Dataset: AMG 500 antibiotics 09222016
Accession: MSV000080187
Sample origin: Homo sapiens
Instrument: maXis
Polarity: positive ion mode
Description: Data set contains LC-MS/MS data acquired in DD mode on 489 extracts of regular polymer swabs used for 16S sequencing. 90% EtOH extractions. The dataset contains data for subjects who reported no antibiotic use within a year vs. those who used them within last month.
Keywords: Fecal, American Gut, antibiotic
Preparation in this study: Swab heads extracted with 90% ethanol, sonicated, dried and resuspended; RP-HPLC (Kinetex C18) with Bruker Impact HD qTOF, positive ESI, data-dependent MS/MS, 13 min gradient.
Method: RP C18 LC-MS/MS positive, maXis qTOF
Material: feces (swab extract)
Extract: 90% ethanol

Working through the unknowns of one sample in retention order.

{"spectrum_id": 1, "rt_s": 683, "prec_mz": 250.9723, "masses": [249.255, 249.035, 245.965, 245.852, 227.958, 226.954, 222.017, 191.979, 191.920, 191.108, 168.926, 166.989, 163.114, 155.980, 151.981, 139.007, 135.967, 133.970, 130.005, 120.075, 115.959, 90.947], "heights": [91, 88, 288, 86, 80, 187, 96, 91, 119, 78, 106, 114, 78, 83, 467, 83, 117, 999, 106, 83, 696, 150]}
Likely inorganic or metal-containing ion.

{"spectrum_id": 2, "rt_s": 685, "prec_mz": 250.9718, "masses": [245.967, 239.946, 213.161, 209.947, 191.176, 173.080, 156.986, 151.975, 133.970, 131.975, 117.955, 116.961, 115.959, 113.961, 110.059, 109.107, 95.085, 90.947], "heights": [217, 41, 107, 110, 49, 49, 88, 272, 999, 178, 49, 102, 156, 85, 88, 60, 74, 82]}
Likely inorganic or metal-containing ion.

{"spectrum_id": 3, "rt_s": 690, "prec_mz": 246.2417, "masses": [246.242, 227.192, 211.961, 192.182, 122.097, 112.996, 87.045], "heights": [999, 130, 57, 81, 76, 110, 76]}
Best ion formula, uncertain: C14H32NO2+. A better scan would help confirm this.

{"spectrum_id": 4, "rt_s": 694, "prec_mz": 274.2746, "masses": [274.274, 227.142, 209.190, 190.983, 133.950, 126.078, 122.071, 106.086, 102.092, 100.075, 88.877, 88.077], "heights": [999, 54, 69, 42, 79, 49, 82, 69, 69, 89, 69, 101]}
Composition C16H36NO2+; not identified further. A better scan would help confirm this.

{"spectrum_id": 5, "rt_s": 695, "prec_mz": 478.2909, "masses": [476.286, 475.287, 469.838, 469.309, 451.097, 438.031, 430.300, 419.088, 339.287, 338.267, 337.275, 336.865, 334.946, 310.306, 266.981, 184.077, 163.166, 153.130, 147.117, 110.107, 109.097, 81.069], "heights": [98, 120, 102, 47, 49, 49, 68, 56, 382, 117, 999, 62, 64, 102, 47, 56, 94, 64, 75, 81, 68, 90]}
Best ion formula, uncertain: C23H45NO7P+.

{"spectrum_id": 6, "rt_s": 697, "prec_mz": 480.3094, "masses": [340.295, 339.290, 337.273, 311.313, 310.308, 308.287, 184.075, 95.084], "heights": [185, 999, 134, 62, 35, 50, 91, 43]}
Composition C23H47NO7P+; not identified further. A better scan would help confirm this.

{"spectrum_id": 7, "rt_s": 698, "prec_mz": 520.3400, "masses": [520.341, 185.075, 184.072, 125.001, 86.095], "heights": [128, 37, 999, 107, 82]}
Best ion formula, uncertain: C26H51NO7P+. The call may need more than this one scan.
Peaks:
- 184.072 C5H15NO4P+
- 520.341 precursor

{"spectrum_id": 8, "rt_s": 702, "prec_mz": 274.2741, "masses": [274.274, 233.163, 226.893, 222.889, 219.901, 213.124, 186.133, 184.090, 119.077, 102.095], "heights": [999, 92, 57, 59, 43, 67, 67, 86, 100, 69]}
Best ion formula, uncertain: C16H36NO2+.

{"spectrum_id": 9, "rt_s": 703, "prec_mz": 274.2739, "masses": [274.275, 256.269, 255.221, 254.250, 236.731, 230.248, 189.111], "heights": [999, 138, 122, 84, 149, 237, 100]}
Composition C16H36NO2+; not identified further.

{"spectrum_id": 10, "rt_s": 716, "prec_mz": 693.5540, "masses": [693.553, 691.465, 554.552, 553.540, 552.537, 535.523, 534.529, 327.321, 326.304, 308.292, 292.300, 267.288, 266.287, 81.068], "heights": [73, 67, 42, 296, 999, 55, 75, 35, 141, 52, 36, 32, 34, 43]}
Probably PE-Cer 35:0;O3, C37H77N2O7P, as [M+H]+.
Peaks:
- 326.304 C20H40NO2+
- 693.553 precursor

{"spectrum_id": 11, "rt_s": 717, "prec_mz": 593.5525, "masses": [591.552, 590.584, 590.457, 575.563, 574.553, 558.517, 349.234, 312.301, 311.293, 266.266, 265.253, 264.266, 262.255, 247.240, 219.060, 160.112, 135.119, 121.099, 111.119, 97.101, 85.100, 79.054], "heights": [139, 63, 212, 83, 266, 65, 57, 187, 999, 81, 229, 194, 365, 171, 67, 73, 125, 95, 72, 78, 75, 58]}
Best ion formula, uncertain: C38H73O4+. A better scan would help confirm this.

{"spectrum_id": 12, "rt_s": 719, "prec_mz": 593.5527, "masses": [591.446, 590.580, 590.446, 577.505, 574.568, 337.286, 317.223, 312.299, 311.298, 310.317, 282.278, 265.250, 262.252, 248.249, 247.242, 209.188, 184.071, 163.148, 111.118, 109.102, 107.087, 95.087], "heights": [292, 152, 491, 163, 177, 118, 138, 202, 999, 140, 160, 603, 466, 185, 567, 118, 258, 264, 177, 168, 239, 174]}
Best ion formula, uncertain: C38H73O4+. A better scan would help confirm this. Some main peaks are unassigned, so the spectrum may be mixed.

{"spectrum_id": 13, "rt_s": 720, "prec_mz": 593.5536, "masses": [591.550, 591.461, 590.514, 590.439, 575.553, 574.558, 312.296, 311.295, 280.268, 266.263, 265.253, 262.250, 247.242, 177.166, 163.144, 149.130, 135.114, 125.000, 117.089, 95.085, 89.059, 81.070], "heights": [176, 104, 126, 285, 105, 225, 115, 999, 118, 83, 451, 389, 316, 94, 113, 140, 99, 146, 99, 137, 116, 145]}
Low-mass fragments fit 95.085 C7H11+, 89.059 C4H9O2+, 81.070 C6H9+.

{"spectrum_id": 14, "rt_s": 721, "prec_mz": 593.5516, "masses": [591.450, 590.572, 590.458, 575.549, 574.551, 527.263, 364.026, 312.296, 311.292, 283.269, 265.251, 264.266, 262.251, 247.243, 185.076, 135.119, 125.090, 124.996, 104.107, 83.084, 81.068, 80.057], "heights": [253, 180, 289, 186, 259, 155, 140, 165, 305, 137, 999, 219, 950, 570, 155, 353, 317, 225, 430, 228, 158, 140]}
Best ion formula, uncertain: C38H73O4+. A better scan would help confirm this. Some main peaks are unassigned, so the spectrum may be mixed.

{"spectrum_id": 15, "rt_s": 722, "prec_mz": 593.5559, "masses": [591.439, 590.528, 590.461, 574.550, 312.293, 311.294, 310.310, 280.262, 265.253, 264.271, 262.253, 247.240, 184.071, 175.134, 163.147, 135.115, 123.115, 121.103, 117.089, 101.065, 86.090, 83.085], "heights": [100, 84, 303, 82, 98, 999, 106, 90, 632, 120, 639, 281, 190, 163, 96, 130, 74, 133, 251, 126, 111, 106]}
Low-mass fragments fit 83.085 C6H11+.

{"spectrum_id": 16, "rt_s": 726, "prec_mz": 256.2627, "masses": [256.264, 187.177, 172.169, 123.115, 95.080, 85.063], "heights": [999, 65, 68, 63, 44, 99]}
Best ion formula, uncertain: C16H34NO+. A better scan would help confirm this.

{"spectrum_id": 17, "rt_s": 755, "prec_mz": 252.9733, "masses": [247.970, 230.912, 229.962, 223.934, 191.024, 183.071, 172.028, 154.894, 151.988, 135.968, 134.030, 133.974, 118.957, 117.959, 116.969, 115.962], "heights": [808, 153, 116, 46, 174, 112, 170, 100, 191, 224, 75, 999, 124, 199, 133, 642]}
Likely inorganic or metal-containing ion.

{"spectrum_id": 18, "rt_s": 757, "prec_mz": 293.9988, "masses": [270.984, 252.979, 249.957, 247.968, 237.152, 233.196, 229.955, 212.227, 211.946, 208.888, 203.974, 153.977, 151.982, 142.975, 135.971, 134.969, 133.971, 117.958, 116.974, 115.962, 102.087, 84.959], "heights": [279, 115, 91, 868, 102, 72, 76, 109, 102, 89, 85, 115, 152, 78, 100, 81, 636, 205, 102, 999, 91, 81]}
Likely inorganic or metal-containing ion.

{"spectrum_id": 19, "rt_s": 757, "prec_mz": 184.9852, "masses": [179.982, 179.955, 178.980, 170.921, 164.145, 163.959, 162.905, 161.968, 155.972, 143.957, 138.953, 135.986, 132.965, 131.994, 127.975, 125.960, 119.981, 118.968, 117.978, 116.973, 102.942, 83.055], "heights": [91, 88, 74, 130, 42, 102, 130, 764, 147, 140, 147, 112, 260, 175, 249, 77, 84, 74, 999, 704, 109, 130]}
Likely inorganic or metal-containing ion.

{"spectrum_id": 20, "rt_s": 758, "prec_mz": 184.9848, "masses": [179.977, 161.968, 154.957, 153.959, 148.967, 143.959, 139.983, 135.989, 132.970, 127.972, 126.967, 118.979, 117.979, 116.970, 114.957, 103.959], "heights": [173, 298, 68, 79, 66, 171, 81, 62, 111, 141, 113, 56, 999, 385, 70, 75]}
Likely inorganic or metal-containing ion.

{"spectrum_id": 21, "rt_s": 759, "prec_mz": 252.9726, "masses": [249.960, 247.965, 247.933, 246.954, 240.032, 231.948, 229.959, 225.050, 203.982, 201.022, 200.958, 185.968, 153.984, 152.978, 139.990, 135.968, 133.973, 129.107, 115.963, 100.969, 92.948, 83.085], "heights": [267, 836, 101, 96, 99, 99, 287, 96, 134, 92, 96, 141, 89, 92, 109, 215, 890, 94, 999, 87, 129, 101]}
Likely inorganic or metal-containing ion.

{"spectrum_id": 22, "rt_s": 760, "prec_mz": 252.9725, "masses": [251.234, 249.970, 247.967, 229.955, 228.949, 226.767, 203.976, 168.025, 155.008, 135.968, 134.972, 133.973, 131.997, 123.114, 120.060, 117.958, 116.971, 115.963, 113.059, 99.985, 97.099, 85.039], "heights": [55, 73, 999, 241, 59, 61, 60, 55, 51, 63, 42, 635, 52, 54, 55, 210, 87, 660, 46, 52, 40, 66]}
Likely inorganic or metal-containing ion.
